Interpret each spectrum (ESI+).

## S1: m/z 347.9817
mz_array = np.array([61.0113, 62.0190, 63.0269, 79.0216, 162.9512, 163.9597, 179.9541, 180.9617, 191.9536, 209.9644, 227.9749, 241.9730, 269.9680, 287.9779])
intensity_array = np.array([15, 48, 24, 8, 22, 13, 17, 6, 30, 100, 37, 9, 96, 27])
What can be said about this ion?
Reads as inorganic or metal-containing ion. Estimated probability 0.80. RT = 17 s

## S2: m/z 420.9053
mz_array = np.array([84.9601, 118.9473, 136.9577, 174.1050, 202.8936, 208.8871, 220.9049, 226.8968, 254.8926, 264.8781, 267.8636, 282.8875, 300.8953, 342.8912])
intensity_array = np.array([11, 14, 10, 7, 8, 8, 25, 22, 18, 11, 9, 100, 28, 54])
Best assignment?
Reads as inorganic or metal-containing ion. Estimated probability 0.80. RT = 19 s

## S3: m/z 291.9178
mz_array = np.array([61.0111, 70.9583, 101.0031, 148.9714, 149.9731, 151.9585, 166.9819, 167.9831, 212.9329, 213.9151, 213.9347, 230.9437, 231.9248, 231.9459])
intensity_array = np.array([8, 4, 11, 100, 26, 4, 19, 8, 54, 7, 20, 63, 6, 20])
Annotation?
Reads as inorganic or metal-containing ion. Estimated probability 0.80. RT = 23 s

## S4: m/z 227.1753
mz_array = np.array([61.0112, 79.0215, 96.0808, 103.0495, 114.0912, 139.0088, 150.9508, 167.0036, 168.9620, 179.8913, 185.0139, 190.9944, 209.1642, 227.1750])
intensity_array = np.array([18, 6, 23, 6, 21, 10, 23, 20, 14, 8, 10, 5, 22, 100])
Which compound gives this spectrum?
Composition C12H23N2O2+; not identified further. RT = 46 s

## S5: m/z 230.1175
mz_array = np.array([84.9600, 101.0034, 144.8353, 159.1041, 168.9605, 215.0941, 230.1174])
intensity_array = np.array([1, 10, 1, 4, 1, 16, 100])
assignment = ["", "", "", "C11H13N+•", "", "C13H13NO2+•", "precursor"]
What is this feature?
Ion formula probably C14H16NO2+. Estimated probability 0.55. RT = 61 s

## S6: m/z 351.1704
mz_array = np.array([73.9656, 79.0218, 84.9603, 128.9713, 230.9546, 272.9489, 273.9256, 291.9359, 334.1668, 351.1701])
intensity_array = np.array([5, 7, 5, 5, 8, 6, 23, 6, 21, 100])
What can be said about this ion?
Ion formula probably C21H23N2O3+. This ion alone may not settle the call. RT = 77 s

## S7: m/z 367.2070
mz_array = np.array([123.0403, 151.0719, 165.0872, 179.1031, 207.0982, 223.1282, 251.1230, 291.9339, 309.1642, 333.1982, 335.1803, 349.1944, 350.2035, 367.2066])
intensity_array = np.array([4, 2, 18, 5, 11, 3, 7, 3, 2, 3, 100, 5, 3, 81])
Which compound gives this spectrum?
Losses from the precursor: CH4O to 335.1803. Tentative formulas, best first: C15H31N2O8+ (69% of fragment height). The first would be C15H30N2O8 as [M+H]+. Assuming C15H31N2O8+: fragment formulas: 335.1803 C14H27N2O7+, 251.1230 C9H19N2O6+, 207.0982 C7H15N2O5+, 179.1031 C6H15N2O4+, 165.0872 C5H13N2O4+. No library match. RT = 138 s

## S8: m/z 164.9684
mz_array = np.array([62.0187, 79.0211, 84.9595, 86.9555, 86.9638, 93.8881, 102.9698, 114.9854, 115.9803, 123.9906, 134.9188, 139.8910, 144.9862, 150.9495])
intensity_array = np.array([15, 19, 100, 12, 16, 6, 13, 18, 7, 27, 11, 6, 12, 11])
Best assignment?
Reads as inorganic or metal-containing ion. Estimated probability 0.80. RT = 138 s

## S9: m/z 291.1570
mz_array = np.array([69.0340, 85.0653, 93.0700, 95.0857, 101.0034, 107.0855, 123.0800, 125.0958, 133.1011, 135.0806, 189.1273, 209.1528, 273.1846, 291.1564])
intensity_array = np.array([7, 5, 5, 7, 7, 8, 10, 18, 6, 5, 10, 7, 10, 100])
assignment = ["C4H5O+", "C5H9O+", "C7H9+", "C7H11+", "", "C8H11+", "C8H11O+", "C8H13O+", "C10H13+", "C9H11O+", "C13H17O+", "C13H21O2+ (C2H3NaO2 lost)", "", "precursor"]
Which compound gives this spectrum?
Ion formula probably C15H24NaO4+. Estimated probability 0.71. RT = 146 s

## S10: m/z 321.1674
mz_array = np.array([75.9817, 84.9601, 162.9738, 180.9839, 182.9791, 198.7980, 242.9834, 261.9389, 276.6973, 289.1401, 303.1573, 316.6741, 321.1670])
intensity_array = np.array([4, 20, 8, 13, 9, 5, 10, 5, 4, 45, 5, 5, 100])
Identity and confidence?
Ion C16H26NaO5+, likely [M+Na]+ of C16H26O5; structure open. RT = 150 s

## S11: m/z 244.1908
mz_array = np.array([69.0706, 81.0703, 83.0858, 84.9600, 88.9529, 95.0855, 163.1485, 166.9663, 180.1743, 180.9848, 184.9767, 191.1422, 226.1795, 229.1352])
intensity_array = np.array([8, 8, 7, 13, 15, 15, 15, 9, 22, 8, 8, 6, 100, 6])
assignment = ["C5H9+", "C6H9+", "C6H11+", "", "", "C7H11+", "C12H19+ (CH7NO3 lost)", "", "C12H22N+ (CH2O2 + H2O lost)", "", "", "C13H19O+ (2 H2O + NH3 lost)", "C13H24NO2+ (H2O lost)", ""]
What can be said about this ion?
Likely N-Undecanoylglycine, CCCCCCCCCCC(=O)NCC(=O)O or a close isomer (C13H25NO3, [M+H]+). Estimated probability 0.71. RT = 160 s.
Structure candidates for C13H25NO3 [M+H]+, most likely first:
- N-Undecanoylglycine, CCCCCCCCCCC(=O)NCC(=O)O, p=0.71
- not listed, p=0.29

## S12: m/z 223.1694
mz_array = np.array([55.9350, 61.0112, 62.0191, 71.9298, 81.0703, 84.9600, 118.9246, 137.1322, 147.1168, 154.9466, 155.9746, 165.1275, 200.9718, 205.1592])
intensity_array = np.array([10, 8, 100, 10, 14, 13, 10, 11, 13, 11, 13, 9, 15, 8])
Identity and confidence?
Ion formula probably C14H23O2+. This spectrum alone may not be enough to confirm it. Some main peaks are unassigned, so the spectrum may be mixed. RT = 163 s

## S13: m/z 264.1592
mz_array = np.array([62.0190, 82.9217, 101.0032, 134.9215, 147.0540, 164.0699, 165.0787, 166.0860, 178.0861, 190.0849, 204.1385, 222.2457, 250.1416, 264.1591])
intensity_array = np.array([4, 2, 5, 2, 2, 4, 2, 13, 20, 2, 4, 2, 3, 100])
assignment = ["", "", "", "", "", "C9H10NO2+", "C9H11NO2+•", "C9H12NO2+ (C6H10O lost)", "C10H12NO2+ (C5H10O lost)", "", "C13H18NO+ (C2H4O2 lost)", "", "", "precursor"]
Identity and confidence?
Ion C15H22NO3+, likely [M+H]+ of C15H21NO3; structure open. Estimated probability 0.79. RT = 176 s

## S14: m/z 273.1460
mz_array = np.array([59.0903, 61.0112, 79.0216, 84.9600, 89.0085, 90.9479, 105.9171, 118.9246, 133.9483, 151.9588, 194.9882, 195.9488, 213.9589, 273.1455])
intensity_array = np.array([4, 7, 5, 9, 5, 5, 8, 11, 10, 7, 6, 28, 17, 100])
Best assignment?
Composition C15H22NaO3+; not identified further. This ion alone may not settle the call. RT = 191 s

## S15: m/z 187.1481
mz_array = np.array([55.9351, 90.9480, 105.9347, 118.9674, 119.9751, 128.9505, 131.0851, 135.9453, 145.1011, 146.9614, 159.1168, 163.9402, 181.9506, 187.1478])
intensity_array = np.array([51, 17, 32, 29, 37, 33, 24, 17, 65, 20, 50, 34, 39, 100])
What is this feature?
Composition C14H19+; not identified further. This ion alone may not settle the call. Some main peaks are unassigned, so the spectrum may be mixed. RT = 192 s

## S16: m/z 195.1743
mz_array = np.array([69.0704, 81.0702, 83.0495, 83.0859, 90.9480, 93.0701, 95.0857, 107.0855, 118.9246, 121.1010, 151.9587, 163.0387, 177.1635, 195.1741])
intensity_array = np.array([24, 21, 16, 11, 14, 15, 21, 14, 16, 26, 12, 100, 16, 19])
assignment = ["C5H9+", "C6H9+", "C5H7O+", "C6H11+", "", "C7H9+", "C7H11+", "C8H11+ (C5H12O lost)", "", "C9H13+ (C4H10O lost)", "", "", "C13H21+ (H2O lost)", "precursor"]
Which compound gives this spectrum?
Composition C13H23O+; not identified further. Estimated probability 0.98. RT = 192 s

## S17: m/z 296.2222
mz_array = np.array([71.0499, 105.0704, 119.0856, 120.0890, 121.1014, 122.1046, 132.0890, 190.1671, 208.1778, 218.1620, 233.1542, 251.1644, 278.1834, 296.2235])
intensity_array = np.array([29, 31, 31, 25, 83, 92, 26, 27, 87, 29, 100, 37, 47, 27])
assignment = ["C4H7O+", "C8H9+", "C9H11+", "", "C9H13+", "", "", "", "", "", "C15H21O2+ (C2H9NO lost)", "C15H23O3+ (C2H7N lost)", "", "precursor"]
Which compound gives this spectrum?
Ion formula probably C17H30NO3+. Estimated probability 0.88. RT = 197 s

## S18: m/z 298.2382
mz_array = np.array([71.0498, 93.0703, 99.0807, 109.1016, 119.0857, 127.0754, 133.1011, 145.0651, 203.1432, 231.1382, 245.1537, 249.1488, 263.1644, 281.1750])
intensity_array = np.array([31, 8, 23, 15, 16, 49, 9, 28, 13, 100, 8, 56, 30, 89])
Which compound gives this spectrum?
By mass alone: 127.0754 C7H11O2+, 109.1016 C8H13+, 99.0807 C6H11O+, 93.0703 C7H9+, 71.0498 C4H7O+. No confident formula. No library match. RT = 197 s

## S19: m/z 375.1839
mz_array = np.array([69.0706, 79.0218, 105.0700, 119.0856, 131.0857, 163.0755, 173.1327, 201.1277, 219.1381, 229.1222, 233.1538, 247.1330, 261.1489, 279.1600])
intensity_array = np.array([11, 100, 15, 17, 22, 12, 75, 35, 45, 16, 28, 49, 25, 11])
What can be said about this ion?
By mass alone: 173.1327 C13H17+, 131.0857 C10H11+, 119.0856 C9H11+, 105.0700 C8H9+, 69.0706 C5H9+. Tentative formulas, best first: C18H31O6S+ (100% of fragment height). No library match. RT = 201 s

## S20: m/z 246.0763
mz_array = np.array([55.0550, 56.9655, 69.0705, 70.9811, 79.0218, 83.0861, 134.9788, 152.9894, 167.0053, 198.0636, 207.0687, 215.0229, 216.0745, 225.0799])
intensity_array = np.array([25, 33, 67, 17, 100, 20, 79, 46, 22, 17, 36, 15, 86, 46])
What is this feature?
By mass alone: 69.0705 C5H9+, 55.0550 C4H7+. No confident formula. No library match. RT = 203 s

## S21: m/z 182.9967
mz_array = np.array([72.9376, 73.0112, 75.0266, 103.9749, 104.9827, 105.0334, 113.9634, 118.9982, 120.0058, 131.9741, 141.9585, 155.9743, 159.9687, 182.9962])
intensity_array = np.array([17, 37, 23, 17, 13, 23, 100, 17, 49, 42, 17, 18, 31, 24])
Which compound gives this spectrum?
Reads as iron adduct ion (FeC4H7N4O+). Estimated probability 0.77. RT = 215 s

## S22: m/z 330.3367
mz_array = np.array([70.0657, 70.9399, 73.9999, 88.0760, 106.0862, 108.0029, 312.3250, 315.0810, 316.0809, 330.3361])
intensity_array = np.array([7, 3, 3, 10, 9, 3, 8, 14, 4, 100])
assignment = ["C4H8N+", "", "", "C4H10NO+", "C4H12NO2+", "", "C20H42NO+ (H2O lost)", "", "", "precursor"]
Identity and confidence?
Composition C20H44NO2+; not identified further. Estimated probability 0.93. RT = 270 s.
Structure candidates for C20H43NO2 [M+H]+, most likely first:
- 2-[hexadecyl(2-hydroxyethyl)amino]ethanol, CCCCCCCCCCCCCCCCN(CCO)CCO, p=0.11
- not listed, p=0.89

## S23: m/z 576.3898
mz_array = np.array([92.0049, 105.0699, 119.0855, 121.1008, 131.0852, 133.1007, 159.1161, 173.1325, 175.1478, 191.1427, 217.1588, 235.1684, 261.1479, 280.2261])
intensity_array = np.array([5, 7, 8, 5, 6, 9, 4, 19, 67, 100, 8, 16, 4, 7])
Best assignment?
Tentative formulas, best first: C33H54NO7+ (90% of fragment height). Assuming C33H54NO7+: fragments: 280.2261 C17H30NO2+, 261.1479 C16H21O3+, 235.1684 C15H23O2+, 217.1588 C15H21O+, 191.1427 C13H19O+, 175.1478 C13H19+, 173.1325 C13H17+, 159.1161 C12H15+, 133.1007 C10H13+, 131.0852 C10H11+, 121.1008 C9H13+, 119.0855 C9H11+, 105.0699 C8H9+. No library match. RT = 350 s

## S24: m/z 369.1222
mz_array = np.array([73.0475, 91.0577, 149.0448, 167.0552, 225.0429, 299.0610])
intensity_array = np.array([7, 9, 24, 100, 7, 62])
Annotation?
Reads as siloxane background ion. Estimated probability 0.95. RT = 381 s

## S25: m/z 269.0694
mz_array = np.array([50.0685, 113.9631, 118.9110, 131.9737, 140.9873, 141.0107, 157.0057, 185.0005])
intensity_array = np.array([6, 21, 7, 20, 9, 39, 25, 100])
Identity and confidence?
Reads as iron adduct ion (FeC9H17N4O2+). Estimated probability 0.64. RT = 502 s

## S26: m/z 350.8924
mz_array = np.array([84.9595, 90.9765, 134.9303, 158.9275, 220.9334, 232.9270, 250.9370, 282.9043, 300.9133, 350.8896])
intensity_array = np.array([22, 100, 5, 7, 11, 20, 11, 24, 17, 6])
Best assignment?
Reads as inorganic or metal-containing ion. Estimated probability 0.80. RT = 506 s

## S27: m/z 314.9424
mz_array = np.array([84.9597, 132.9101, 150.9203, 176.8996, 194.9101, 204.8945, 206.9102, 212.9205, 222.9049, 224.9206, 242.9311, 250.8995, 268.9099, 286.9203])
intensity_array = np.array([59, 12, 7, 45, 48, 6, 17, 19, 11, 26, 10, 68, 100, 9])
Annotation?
Reads as inorganic or metal-containing ion. Estimated probability 0.80. RT = 506 s

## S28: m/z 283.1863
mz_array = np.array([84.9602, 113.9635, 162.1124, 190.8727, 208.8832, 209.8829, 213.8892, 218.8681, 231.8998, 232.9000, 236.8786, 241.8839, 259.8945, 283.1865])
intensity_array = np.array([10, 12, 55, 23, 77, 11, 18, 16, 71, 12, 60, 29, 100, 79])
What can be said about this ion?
Ion formula probably C11H27N2O6+. This spectrum alone may not be enough to confirm it. Some main peaks are unassigned, so the spectrum may be mixed. RT = 510 s

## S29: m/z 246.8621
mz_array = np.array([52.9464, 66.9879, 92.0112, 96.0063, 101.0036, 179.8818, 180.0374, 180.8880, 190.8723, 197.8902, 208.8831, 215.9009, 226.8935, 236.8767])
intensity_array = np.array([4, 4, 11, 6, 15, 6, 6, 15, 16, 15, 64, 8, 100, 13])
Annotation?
Reads as inorganic or metal-containing ion. Estimated probability 0.80. RT = 522 s

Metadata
Mass spectrometer: LTQ Orbitrap
Run type: standard
Method: positive mode, LTQ Orbitrap
Material: pure plant-isolated natural compound
Data set: MSMS-Chooser-[PF017811-01]
Accession: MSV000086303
